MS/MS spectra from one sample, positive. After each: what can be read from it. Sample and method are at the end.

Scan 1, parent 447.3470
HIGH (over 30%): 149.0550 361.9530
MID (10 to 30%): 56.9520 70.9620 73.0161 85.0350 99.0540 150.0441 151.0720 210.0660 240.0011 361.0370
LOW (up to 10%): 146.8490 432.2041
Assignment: Ion formula probably C28H47O4+. Some main peaks are unassigned, so the spectrum may be mixed. RT 3.5 min.

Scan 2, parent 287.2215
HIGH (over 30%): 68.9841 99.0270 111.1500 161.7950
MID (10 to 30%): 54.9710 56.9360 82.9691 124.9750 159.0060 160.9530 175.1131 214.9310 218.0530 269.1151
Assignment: Ion formula probably C16H31O4+. Some main peaks are unassigned, so the spectrum may be mixed. RT 3.5 min.

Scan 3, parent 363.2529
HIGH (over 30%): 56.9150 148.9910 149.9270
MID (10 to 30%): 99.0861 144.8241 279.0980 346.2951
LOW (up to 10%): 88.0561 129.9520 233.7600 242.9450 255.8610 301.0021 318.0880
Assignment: Ion formula probably C22H35O4+. Some main peaks are unassigned, so the spectrum may be mixed. RT 3.5 min.

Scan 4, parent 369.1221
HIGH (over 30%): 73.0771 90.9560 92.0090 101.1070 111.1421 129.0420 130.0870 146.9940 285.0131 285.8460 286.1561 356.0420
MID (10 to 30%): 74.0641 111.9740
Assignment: Unknown. RT 3.5 min.

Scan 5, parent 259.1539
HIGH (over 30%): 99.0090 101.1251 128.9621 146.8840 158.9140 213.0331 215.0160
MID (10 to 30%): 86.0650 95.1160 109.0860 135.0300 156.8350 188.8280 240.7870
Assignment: Unassigned. RT 3.5 min.

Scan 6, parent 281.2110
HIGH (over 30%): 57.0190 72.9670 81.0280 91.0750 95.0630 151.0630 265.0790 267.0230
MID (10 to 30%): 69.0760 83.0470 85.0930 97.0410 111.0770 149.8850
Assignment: Ion formula probably C17H29O3+. Some main peaks are unassigned, so the spectrum may be mixed. RT 3.5 min.

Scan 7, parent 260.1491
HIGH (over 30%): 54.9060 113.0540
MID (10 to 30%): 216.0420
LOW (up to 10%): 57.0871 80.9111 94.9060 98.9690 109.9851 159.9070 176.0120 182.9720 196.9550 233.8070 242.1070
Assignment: Ion formula probably C12H22NO5+. Some main peaks are unassigned, so the spectrum may be mixed. RT 3.5 min.

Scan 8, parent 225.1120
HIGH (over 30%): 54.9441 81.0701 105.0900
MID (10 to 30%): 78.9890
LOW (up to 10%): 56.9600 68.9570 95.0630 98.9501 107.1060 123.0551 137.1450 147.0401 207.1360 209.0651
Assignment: Ion formula probably C12H17O4+. RT 3.6 min.

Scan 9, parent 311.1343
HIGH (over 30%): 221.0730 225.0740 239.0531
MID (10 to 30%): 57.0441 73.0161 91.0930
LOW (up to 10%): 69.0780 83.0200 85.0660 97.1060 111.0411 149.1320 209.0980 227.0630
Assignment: Reads as siloxane background ion. A better scan would help confirm this. Estimated probability 0.93. RT 3.6 min.

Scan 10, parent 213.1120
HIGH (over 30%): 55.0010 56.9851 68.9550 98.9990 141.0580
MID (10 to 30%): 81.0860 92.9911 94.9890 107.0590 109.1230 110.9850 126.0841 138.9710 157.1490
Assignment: Unknown. RT 3.6 min.

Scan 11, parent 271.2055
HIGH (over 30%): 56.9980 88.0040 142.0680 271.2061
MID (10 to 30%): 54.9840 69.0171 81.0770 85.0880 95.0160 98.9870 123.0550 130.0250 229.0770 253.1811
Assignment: Not annotated. RT 3.6 min.

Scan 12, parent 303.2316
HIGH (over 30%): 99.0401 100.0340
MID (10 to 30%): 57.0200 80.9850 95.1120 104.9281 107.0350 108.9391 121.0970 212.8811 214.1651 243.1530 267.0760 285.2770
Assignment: Ion formula probably C20H31O2+. Some main peaks are unassigned, so the spectrum may be mixed. RT 3.6 min.

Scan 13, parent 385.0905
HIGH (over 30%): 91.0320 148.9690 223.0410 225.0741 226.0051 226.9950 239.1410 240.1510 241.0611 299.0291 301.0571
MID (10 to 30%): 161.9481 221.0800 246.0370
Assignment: Reads as siloxane background ion. A better scan would help confirm this. Estimated probability 0.93. RT 3.6 min.

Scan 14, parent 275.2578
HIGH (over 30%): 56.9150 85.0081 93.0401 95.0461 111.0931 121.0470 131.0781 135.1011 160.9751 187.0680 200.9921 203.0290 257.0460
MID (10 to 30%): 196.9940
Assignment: No confident match or formula. RT 3.6 min.

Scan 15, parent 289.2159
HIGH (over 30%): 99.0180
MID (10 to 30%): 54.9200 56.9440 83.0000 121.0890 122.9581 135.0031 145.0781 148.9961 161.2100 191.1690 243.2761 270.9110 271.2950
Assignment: Not annotated. RT 3.6 min.

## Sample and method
Organism or sample type: Homo sapiens
MS platform: Orbitrap Eclipse
Sample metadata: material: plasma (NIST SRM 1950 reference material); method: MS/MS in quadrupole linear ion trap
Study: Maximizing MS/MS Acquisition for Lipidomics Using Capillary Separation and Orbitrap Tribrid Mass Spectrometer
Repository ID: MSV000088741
